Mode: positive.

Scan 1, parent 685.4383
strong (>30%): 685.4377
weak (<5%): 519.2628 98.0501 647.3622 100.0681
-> Tentative composition C42H63NaO4P+. This ion alone may not settle the call. RT 7.9 min.

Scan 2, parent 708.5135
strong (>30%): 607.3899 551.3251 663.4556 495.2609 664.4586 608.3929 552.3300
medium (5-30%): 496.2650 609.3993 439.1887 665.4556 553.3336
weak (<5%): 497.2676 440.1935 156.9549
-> Neutral losses: C2H7N to 663.4556. Candidate ion formulas, none certain: C37H76NO7P2+ 0.09. RT 8.2 min.

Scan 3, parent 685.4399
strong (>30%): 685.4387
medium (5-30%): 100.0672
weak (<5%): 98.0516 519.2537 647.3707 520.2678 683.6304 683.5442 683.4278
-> Tentative composition C42H63NaO4P+. This ion alone may not settle the call. RT 7.9 min.

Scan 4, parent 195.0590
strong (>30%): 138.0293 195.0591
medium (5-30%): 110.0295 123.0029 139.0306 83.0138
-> Unknown. RT 8.4 min.

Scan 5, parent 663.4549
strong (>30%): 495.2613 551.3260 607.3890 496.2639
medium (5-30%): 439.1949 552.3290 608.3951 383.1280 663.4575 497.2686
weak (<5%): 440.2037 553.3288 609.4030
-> Likely Tris(2,4-di-tert-butylphenyl)phosphate, CC(C)(C)c1ccc(OP(=O)(Oc2ccc(C(C)(C)C)cc2C(C)(C)C)Oc2ccc(C(C)(C)C)cc2C(C)(C)C)c(C(C)(C)C)c1 (C42H63O4P, [M+H]+). RT 8.4 min.

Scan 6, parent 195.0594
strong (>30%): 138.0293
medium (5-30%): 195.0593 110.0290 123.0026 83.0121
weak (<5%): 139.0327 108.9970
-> No annotation. RT 7.1 min.

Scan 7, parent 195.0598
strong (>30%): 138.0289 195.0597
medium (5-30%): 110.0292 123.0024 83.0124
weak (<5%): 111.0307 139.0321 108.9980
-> Low-mass fragments fit 138.0289 C5H4N3O2+. RT 7.7 min.

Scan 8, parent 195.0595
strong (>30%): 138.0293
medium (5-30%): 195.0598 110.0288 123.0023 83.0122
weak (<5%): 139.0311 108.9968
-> No annotation. RT 7.1 min.

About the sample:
Species: Paenibacillus peoriae
Mass spectrometer: impact HD
Extract: 50% methanol in water
Time: day 2
Material: ground coffee culture extract
Study: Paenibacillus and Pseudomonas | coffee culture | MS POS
Keywords: Coffee, Microbial culture
Repository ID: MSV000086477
